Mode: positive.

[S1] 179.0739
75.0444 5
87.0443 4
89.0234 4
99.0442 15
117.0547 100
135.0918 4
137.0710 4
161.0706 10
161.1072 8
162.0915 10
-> Likely formula C7H15O3S ([M]+, ion C7H15O3S+). It comes off at 0.7 min.
Fragment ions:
  75.0444 C3H7O2+
  89.0234 C3H5O3+ (C4H10S lost)
  99.0442 C5H7O2+ (C2H8OS lost)
  117.0547 C5H9O3+ (C2H6S lost)
Possible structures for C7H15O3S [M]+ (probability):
  (4-carboxy-3-hydroxybutyl)-dimethylsulfanium, C[S+](C)CCC(O)CC(=O)O 0.41
  COC(=O)C(O)CC[S+](C)C (in silico) 0.03
  none of these 0.56

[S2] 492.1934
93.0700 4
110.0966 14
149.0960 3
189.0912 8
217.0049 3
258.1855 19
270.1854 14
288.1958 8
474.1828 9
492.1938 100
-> Precursor loses H2O to 474.1828. Tentative formulas, best first: C28H31NO5P+ (score 0.67, explains 85%). Assuming C28H31NO5P+: fragment formulas: 474.1828 C28H29NO4P+, 288.1958 C18H26NO2+, 270.1854 C18H24NO+, 258.1855 C17H24NO+, 217.0049 C11H6O3P+, 189.0912 C12H13O2+, 149.0960 C10H13O+, 110.0966 C7H12N+, 93.0700 C7H9+. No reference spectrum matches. It comes off at 7.1 min.

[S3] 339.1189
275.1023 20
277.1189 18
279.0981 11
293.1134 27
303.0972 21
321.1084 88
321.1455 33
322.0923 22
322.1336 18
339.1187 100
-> Likely formula C15H18N2O7 ([M+H]+, ion C15H19N2O7+). It comes off at 1.5 min.
Fragment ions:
  275.1023 C14H15N2O4+ (CH2O2 + H2O lost)
  277.1189 C14H17N2O4+ (CH2O3 lost)
  279.0981 C13H15N2O5+ (C2H4O2 lost)
  293.1134 C14H17N2O5+ (CH2O2 lost)
  303.0972 C15H15N2O5+ (2 H2O lost)
  321.1084 C15H17N2O6+ (H2O lost)
  322.0923 C15H16NO7+ (NH3 lost)
  339.1187 C15H19N2O7+ precursor

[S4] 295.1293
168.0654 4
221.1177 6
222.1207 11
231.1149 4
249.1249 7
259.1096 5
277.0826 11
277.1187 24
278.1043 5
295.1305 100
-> Ion formula C14H19N2O5+; adduct and structure open. This scan alone may not settle the call. It comes off at 1.3 min.
Fragment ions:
  168.0654 C8H10NO3+
  221.1177 C13H17O3+ (CH2N2O2 lost)
  277.1187 C14H17N2O4+ (H2O lost)
  295.1305 C14H19N2O5+ precursor
Possible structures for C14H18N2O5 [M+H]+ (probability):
  NC(=O)CCC(NC(Cc1ccccc1)C(=O)O)C(=O)O 0.45
  Glutamylphenylalanine, NC(CCC(=O)NC(Cc1ccccc1)C(=O)O)C(=O)O 0.09
  none of these 0.46

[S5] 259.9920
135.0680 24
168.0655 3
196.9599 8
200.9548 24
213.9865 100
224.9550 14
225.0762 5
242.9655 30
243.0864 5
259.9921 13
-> Likely 3-Bromo-tyrosine, NC(Cc1ccc(O)c(Br)c1)C(=O)O (C9H10BrNO3, [M+H]+). Class: Carboxylic acids and derivatives. It comes off at 1.9 min.
Fragment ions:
  135.0680 C8H9NO+•
  196.9599 C8H6BrO+ (CH5NO2 lost)
  200.9548 C7H6BrO2+ (C2H5NO lost)
  213.9865 C8H9BrNO+ (CH2O2 lost)
  224.9550 C9H6BrO2+ (H2O + NH3 lost)
  242.9655 C9H8BrO3+ (NH3 lost)
  259.9921 C9H11BrNO3+ precursor
Possible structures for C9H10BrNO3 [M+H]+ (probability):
  3-Bromo-tyrosine, NC(Cc1ccc(O)c(Br)c1)C(=O)O 0.74
  none of these 0.26

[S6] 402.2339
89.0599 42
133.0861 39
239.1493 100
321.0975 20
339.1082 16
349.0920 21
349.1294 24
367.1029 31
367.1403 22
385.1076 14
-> Tentative composition C16H36NO10+. The call may need more than this one scan. Much of the strong signal is not assigned to this ion. It comes off at 2.9 min.

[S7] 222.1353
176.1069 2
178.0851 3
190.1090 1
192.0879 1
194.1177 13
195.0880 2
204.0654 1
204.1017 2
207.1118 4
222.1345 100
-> Tentative composition C10H16N5O+. It comes off at 4.0 min.

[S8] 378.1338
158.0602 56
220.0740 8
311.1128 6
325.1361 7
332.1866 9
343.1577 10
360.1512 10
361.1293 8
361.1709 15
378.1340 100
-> Ion formula C22H20NO5+; adduct and structure open. This scan alone may not settle the call. It comes off at 4.9 min.

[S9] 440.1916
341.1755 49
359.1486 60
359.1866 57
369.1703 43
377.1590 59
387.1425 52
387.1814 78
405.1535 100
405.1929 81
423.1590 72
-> Likely formula C21H26O9 ([M+NH4]+, ion C21H30NO9+). It comes off at 5.9 min.
Fragment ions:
  359.1486 C20H23O6+ (CH7NO3 lost)
  377.1590 C20H25O7+ (CH5NO2 lost)

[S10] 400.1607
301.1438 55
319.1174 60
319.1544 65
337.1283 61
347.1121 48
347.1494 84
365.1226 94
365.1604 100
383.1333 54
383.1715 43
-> Likely formula C18H22O9 ([M+NH4]+, ion C18H26NO9+). It comes off at 4.7 min.
Fragment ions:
  319.1174 C17H19O6+ (CH7NO3 lost)
  337.1283 C17H21O7+ (CH5NO2 lost)
  347.1121 C18H19O7+ (2 H2O + NH3 lost)
  365.1226 C18H21O8+ (H2O + NH3 lost)
  383.1333 C18H23O9+ (NH3 lost)

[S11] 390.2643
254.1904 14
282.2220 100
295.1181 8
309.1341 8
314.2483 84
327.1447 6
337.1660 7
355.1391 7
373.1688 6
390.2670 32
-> Tentative formulas, best first: C23H36NO4+ (score 0.64, explains 43%). Assuming C23H36NO4+: assigned ions: 314.2483 C21H32NO+, 282.2220 C20H28N+, 254.1904 C18H24N+. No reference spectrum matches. It comes off at 5.6 min.

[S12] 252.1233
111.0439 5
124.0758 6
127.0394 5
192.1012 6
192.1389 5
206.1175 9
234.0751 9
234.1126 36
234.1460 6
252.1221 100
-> Likely formula C13H17NO4 ([M+H]+, ion C13H18NO4+). It comes off at 1.2 min.
Fragment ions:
  111.0439 C6H7O2+
  124.0758 C7H10NO+
  127.0394 C6H7O3+
  206.1175 C12H16NO2+ (CH2O2 lost)
  234.1126 C13H16NO3+ (H2O lost)
  252.1221 C13H18NO4+ precursor

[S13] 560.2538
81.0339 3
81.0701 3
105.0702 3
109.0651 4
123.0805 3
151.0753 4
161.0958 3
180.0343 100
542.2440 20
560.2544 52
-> Precursor loses H2O to 542.2440. No confident formula. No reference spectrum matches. It comes off at 7.5 min.

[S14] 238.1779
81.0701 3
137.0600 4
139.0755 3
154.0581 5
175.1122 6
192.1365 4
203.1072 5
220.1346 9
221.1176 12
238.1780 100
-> Ion formula C12H25NNaO2+; adduct and structure open. This ion alone may not settle the call. It comes off at 6.6 min.

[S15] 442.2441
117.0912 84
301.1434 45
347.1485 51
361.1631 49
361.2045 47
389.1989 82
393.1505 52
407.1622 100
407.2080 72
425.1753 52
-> Ion formula C22H36NO8+; adduct and structure open. This ion alone may not settle the call. It comes off at 7.1 min.

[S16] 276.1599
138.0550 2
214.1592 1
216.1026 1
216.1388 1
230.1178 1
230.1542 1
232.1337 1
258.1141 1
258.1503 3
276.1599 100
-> Ion formula C16H22NO3+; adduct and structure open. It comes off at 0.7 min.
Fragment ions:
  138.0550 C7H8NO2+
  214.1592 C15H20N+ (CH2O3 lost)
  216.1026 C13H14NO2+ (C3H8O lost)
  216.1388 C14H18NO+ (C2H4O2 lost)
  230.1178 C14H16NO2+ (C2H6O lost)
  230.1542 C15H20NO+ (CH2O2 lost)
  232.1337 C14H18NO2+ (C2H4O lost)
  276.1599 C16H22NO3+ precursor
Possible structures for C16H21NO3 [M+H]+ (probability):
  O=C1CC2=C(CCCN3CCC4=CCC(O)CC423)CO1 0.11
  Annotine, CC12CC34C5CCCN3CC=CC4(O)C1CC5OC2=O 0.07
  Annotinine, CC1CC23C4CCCN2CC2OC2C13C1CC4OC1=O 0.05
  none of these 0.77

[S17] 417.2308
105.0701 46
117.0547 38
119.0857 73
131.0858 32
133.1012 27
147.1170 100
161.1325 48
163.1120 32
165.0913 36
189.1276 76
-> Fragments with one fitting formula: 165.0913 C10H13O2+, 163.1120 C11H15O+, 161.1325 C12H17+, 147.1170 C11H15+, 133.1012 C10H13+, 131.0858 C10H11+, 119.0857 C9H11+, 117.0547 C5H9O3+, 105.0701 C8H9+. Tentative formulas, best first: C23H34N2O3P+ (score 0.34, explains 92%). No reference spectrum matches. It comes off at 5.0 min.

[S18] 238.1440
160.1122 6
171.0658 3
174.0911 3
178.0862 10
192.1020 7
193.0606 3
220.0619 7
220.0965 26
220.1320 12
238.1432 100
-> Tentative composition C13H20NO3+. It comes off at 1.4 min.

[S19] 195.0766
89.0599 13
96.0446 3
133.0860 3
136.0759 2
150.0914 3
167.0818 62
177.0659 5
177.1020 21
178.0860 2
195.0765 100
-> Likely formula C9H10N2O3 ([M+H]+, ion C9H11N2O3+). It comes off at 2.1 min.
Fragment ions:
  96.0446 C5H6NO+ (C4H5NO2 lost)
  167.0818 C8H11N2O2+ (CO lost)
  177.0659 C9H9N2O2+ (H2O lost)
  195.0765 C9H11N2O3+ precursor

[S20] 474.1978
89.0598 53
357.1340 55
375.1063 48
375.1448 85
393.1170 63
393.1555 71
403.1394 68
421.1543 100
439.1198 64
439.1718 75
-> Likely formula C21H28O11 ([M+NH4]+, ion C21H32NO11+). It comes off at 4.0 min.

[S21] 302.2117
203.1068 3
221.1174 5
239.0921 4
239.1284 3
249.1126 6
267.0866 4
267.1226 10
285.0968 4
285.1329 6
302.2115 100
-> Tentative composition C19H28NO2+. This ion alone may not settle the call. It comes off at 4.2 min.

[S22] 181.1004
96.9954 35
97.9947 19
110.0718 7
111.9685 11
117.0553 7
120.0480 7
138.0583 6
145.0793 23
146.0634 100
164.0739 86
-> Precursor loses NH3 to 164.0739, H2O + NH3 to 146.0634, 2 H2O to 145.0793. No confident formula. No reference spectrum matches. It comes off at 0.6 min.

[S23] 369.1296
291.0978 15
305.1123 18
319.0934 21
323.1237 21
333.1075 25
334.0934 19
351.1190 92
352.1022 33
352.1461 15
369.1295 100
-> Likely formula C16H20N2O8 ([M+H]+, ion C16H21N2O8+). It comes off at 2.1 min.
Fragment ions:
  291.0978 C14H15N2O5+ (C2H6O3 lost)
  319.0934 C15H15N2O6+ (CH6O2 lost)
  323.1237 C15H19N2O6+ (CH2O2 lost)
  334.0934 C16H16NO7+ (H2O + NH3 lost)
  351.1190 C16H19N2O7+ (H2O lost)
  352.1022 C16H18NO8+ (NH3 lost)
  369.1295 C16H21N2O8+ precursor

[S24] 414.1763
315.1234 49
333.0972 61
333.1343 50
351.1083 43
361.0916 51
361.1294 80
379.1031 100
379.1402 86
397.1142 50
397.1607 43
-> Likely formula C19H24O9 ([M+NH4]+, ion C19H28NO9+). It comes off at 3.0 min.
Fragment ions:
  315.1234 C18H19O5+ (CH9NO4 lost)
  333.0972 C17H17O7+ (C2H11NO2 lost)
  333.1343 C18H21O6+ (CH7NO3 lost)
  351.1083 C17H19O8+ (C2H9NO lost)
  361.1294 C19H21O7+ (2 H2O + NH3 lost)
  379.1402 C19H23O8+ (H2O + NH3 lost)

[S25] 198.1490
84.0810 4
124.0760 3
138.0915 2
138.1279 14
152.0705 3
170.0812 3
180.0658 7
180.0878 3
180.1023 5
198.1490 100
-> Ion formula C11H20NO2+; adduct and structure open. It comes off at 2.2 min.

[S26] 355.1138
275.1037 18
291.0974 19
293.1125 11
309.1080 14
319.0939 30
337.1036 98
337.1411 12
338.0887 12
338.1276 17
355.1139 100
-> Likely formula C15H18N2O8 ([M+H]+, ion C15H19N2O8+). It comes off at 1.1 min.
Fragment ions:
  275.1037 C14H15N2O4+ (CH4O4 lost)
  291.0974 C14H15N2O5+ (CH2O2 + H2O lost)
  309.1080 C14H17N2O6+ (CH2O2 lost)
  319.0939 C15H15N2O6+ (2 H2O lost)
  337.1036 C15H17N2O7+ (H2O lost)
  338.0887 C15H16NO8+ (NH3 lost)
  355.1139 C15H19N2O8+ precursor

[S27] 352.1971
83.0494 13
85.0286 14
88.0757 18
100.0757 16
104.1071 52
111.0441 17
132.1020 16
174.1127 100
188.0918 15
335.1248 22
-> Tentative formulas, best first: C15H30NO8+ (score 0.73, explains 86%). Assuming C15H30NO8+: peaks explained: 188.0918 C8H14NO4+, 174.1127 C8H16NO3+, 111.0441 C6H7O2+, 85.0286 C4H5O2+, 83.0494 C5H7O+. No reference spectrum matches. It comes off at 0.9 min.

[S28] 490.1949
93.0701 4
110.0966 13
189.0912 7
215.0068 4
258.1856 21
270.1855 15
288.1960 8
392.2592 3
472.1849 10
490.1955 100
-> Precursor loses H2O to 472.1849. Fragments with one fitting formula: 110.0966 C7H12N+, 93.0701 C7H9+. Tentative formulas, best first: C25H29N3NaO6+ (score 0.25, explains 85%); C26H37BrNO3+ (score 0.12, explains 93%). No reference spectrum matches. It comes off at 7.1 min.

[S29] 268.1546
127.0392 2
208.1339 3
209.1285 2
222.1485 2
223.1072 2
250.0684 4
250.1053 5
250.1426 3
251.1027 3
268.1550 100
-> Tentative composition C14H22NO4+. It comes off at 1.0 min.

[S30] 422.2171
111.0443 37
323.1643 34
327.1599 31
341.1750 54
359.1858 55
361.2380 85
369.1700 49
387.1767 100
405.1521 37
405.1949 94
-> Likely formula C22H28O7 ([M+NH4]+, ion C22H32NO7+). It comes off at 7.0 min.
Fragment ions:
  111.0443 C6H7O2+
  323.1643 C21H23O3+ (CH9NO4 lost)
  327.1599 C20H23O4+ (C2H9NO3 lost)
  341.1750 C21H25O4+ (CH7NO3 lost)
  359.1858 C21H27O5+ (CH5NO2 lost)
  369.1700 C22H25O5+ (2 H2O + NH3 lost)

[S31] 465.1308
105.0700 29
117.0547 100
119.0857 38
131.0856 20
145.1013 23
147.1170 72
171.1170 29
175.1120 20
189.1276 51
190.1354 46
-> Fragments with one fitting formula: 171.1170 C13H15+, 147.1170 C11H15+, 145.1013 C11H13+, 131.0856 C10H11+, 119.0857 C9H11+, 117.0547 C5H9O3+, 105.0700 C8H9+. Tentative formulas, best first: C25H25N2O3S2+ (score 0.27, explains 97%). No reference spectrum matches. It comes off at 5.0 min.

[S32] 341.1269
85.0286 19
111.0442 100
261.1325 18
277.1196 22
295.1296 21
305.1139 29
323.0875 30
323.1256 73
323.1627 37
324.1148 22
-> Fragments with one fitting formula: 111.0442 C6H7O2+, 85.0286 C4H5O2+. No confident formula. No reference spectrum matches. It comes off at 0.6 min.

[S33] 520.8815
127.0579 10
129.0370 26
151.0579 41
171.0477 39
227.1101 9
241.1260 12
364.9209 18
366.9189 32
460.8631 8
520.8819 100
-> No confident formula. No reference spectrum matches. It comes off at 7.2 min.

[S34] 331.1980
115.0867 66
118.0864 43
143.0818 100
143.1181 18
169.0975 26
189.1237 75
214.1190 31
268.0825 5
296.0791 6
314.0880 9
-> [M+H]+ of C14H26N4O5; a weak lead is CC(N)C(=O)NC(C)C(=O)NC(C)C(=O)NC(C(=O)O)C(C)C or something close to it. It comes off at 1.5 min.
Fragment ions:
  115.0867 C5H11N2O+
  118.0864 C5H12NO2+
  143.0818 C6H11N2O2+
  143.1181 C7H15N2O+
  169.0975 C8H13N2O2+
  189.1237 C8H17N2O3+
  214.1190 C9H16N3O3+
Possible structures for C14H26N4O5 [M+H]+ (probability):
  CC(N)C(=O)NC(C)C(=O)NC(C)C(=O)NC(C(=O)O)C(C)C 0.44
  none of these 0.56

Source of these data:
Source given for the study: Ocean Environmental Samples
Acquired on: Q Exactive
Method: Q Exactive LC-MS
Data set: 220420 PlumesBlooms EnvMetabOrbi
Tags: Ocean
